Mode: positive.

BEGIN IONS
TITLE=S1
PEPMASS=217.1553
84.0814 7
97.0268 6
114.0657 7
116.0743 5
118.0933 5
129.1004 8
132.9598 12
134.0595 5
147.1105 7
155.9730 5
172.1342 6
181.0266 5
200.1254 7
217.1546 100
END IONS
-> The ion is C10H21N2O3+. This scan alone may not settle the call. RT 0.7 min.

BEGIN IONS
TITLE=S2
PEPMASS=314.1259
123.0437 10 C7H7O2+
126.0533 8
133.0622 13
133.1045 9
136.0757 19 C8H10NO+
147.0468 15
165.0540 18 C9H9O3+
182.1062 10
250.1101 31 C14H12N5+ loss of CH2O2 + H2O
251.1148 8
278.1067 29
279.1045 14
296.1146 100 C15H14N5O2+ loss of H2O
297.1149 24
END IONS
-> Best ion formula, uncertain: C15H16N5O3+. Estimated probability 0.57. RT 0.7 min.

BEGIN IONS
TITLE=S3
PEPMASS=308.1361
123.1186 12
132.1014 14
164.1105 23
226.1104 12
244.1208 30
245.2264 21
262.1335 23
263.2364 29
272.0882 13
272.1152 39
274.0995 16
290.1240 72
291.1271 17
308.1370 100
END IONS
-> Losses from the precursor: H2O to 290.1240, 2 H2O to 272.1152. RT 0.7 min.

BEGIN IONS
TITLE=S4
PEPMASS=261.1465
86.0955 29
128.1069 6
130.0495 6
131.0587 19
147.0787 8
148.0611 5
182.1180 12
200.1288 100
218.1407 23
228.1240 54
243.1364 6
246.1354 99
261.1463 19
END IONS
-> The ion is C11H21N2O5+. This scan alone may not settle the call. RT 0.7 min.

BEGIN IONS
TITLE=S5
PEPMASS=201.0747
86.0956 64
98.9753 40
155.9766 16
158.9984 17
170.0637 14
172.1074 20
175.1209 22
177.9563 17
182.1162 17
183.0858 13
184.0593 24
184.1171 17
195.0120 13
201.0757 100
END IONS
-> No confident match or formula. RT 0.7 min.

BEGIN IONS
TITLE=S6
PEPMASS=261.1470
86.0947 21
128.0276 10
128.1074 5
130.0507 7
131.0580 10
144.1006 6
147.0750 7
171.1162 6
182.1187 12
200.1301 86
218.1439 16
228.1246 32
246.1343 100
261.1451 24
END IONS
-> Low-mass fragments fit 171.1162 C13H15+, 130.0507 C5H8NO3+, 128.1074 C7H14NO+. RT 0.7 min.

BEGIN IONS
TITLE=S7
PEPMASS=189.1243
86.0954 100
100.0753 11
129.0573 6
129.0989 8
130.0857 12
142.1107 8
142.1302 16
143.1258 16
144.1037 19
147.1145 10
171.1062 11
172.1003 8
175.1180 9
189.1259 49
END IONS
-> C8H17N2O3+; most likely C8H16N2O3 as [M+H]+. No structure assigned. RT 0.7 min.

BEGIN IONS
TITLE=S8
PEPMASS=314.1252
123.0427 17
131.0562 14
148.0768 17 C9H10NO+
165.0560 24
172.0798 10
250.1103 47
266.2587 10
268.1249 14
278.1040 27 C14H16NO5+ loss of 2 H2O
294.1025 11
296.1120 100 C14H18NO6+ loss of H2O
297.1202 17 C14H19NO6+•
312.1399 12
312.3006 10
END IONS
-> Best ion formula, uncertain: C14H20NO7+. This scan alone may not settle the call. Estimated probability 0.86. RT 0.7 min.

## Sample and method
Organism or sample type: Mus musculus
MS platform: maXis
Study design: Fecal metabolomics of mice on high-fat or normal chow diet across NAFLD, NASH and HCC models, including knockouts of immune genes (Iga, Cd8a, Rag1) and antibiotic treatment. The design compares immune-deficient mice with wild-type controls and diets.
Sample metadata: antibiotics: none; method: reverse phase C18, ESI positive, maXis Impact HD; material: feces; health: no IgA; treatment: normal chow diet; extract: ethanol-water (9:1); genotype: Iga knockout; strain: C57Bl/6; time: 6 months
Title: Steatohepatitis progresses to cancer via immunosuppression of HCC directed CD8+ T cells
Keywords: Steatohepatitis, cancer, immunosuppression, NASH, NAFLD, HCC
